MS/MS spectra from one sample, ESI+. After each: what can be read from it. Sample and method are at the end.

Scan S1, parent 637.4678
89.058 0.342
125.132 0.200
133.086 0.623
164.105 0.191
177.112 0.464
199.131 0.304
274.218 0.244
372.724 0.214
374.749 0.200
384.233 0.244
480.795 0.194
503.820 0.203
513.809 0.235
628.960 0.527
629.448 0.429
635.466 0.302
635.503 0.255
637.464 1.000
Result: Low-mass fragments fit 125.132 C9H17+. No formula scored well. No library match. RT = 8.5 min

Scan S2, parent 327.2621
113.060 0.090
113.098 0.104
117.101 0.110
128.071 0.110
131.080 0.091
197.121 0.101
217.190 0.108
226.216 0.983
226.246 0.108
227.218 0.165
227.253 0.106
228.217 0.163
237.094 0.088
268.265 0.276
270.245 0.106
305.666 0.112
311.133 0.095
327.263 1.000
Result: Low-mass fragments fit 117.101 C5H13N2O+. Tentative formulas, best first: C18H35N2O3+, score 0.16. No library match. RT = 5.6 min

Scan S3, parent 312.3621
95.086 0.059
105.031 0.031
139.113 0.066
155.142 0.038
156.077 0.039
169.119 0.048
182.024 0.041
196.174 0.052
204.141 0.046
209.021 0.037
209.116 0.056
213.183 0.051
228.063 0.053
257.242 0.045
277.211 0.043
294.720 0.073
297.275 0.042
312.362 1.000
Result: Low-mass fragments fit 95.086 C7H11+. No formula scored well. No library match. RT = 7.3 min

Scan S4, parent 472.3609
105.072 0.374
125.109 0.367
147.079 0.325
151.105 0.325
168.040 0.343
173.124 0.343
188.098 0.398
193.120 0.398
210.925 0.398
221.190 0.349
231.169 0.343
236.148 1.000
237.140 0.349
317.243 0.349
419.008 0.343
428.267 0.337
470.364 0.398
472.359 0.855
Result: No formula scored well. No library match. RT = 5.9 min

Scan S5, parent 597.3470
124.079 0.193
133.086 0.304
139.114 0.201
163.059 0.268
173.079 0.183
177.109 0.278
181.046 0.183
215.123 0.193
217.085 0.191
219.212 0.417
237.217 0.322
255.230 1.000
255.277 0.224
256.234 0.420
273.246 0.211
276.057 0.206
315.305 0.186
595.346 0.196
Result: Tentative composition C28H53O13+. RT = 4.6 min

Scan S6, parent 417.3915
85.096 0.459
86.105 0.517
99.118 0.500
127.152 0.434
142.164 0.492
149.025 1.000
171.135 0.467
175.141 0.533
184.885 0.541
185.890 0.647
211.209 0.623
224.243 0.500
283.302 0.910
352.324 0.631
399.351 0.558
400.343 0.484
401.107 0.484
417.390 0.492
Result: Low-mass fragments fit 99.118 C7H15+. No formula scored well. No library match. RT = 9.2 min

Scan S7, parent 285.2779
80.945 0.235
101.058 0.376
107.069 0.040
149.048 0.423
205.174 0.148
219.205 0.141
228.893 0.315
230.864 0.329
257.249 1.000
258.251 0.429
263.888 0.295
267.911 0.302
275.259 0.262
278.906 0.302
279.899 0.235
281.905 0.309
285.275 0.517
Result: [M+H]+ of C18H36O2; a weak lead is ethyl hexadecanoate, CCCCCCCCCCCCCCCC(=O)OCC or something close to it. RT = 9.1 min

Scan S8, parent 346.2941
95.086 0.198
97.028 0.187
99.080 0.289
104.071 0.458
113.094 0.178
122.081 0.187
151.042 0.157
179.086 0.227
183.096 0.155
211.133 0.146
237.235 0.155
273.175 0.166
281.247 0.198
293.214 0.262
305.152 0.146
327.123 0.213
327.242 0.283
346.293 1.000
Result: Low-mass fragments fit 122.081 C4H12NO3+, 104.071 C4H10NO2+, 95.086 C7H11+. No formula scored well. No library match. RT = 5.7 min

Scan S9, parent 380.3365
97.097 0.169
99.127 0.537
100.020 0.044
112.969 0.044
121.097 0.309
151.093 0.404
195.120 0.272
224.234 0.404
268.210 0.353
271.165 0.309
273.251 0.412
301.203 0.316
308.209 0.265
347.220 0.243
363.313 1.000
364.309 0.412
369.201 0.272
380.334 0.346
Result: [M+NH4]+ of C20H42O5; a weak lead is 3,6,9,12-Tetraoxatetracosan-1-ol, CCCCCCCCCCCCOCCOCCOCCOCCO or something close to it. RT = 6.3 min

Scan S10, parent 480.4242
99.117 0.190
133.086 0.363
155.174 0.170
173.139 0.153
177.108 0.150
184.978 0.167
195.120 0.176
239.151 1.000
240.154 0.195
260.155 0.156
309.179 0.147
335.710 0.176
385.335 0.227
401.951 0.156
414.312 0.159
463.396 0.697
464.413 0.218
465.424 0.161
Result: Tentative composition C26H58NO6+. Much of the strong signal is not assigned to this ion. RT = 8.2 min

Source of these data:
Sample origin: Homo sapiens
Instrument: maXis
This injection: method: C18 positive ESI, maXis Q-TOF; material: skin swab, Face; treatment: personal products resumed; clinical group: healthy; time: week 9
Title: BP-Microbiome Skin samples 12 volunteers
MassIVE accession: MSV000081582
